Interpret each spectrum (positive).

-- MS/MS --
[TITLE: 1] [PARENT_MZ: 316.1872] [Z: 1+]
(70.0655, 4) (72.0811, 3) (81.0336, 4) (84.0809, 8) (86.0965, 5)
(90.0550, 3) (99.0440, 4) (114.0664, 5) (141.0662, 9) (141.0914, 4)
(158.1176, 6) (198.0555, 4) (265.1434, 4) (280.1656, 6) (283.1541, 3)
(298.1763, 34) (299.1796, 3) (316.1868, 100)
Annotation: Tentative composition C14H26N3O5+. Estimated probability 0.59. RT = 2.4 min.
Peak assignments: 70.0655 C4H8N+ | 72.0811 C4H10N+ | 81.0336 C5H5O+ | 84.0809 C5H10N+ | 86.0965 C5H12N+ | 90.0550 C3H8NO2+ | 99.0440 C5H7O2+ | 114.0664 C4H8N3O+ | 141.0662 C6H9N2O2+ | 141.0914 C8H13O2+ | 158.1176 C8H16NO2+ | 265.1434 C13H19N3O3+• | 280.1656 C14H22N3O3+ loss of 2 H2O | 298.1763 C14H24N3O4+ loss of H2O | 316.1868 C14H26N3O5+ precursor

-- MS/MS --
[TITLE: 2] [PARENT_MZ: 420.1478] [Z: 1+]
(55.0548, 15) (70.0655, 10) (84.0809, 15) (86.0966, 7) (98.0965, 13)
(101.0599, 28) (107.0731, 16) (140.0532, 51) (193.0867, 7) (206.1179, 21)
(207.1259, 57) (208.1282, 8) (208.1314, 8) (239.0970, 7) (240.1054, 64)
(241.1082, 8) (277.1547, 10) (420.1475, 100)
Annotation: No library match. Ranked ion formulas (unconfirmed): C21H26NO6S+ (96% of fragment height). Assuming C21H26NO6S+: fragments: 240.1054 C12H18NO2S+, 206.1179 C12H16NO2+, 193.0867 C11H13O3+, 140.0532 C7H10NS+, 101.0599 C5H9O2+, 98.0965 C6H12N+, 86.0966 C5H12N+, 84.0809 C5H10N+, 70.0655 C4H8N+, 55.0548 C4H7+. RT = 2.3 min

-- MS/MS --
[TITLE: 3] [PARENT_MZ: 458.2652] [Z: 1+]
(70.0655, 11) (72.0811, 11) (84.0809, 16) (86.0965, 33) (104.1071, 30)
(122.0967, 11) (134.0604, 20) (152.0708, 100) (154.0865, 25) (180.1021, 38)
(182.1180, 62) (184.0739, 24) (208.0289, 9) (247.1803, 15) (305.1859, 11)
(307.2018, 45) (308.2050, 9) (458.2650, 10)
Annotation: Tentative composition C25H36N3O5+. Estimated probability 0.56. RT = 2.4 min.
Peak assignments: 70.0655 C4H8N+ | 72.0811 C4H10N+ | 84.0809 C5H10N+ | 86.0965 C5H12N+ | 104.1071 C5H14NO+ | 122.0967 C8H12N+ | 134.0604 C8H8NO+ | 152.0708 C8H10NO2+ | 154.0865 C8H12NO2+ | 180.1021 C10H14NO2+ | 182.1180 C10H16NO2+ | 184.0739 C9H12O4+• | 247.1803 C15H23N2O+ | 305.1859 C17H25N2O3+ | 307.2018 C17H27N2O3+ | 458.2650 C25H36N3O5+ precursor

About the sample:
Source: Homo sapiens
MS platform: Q Exactive
Study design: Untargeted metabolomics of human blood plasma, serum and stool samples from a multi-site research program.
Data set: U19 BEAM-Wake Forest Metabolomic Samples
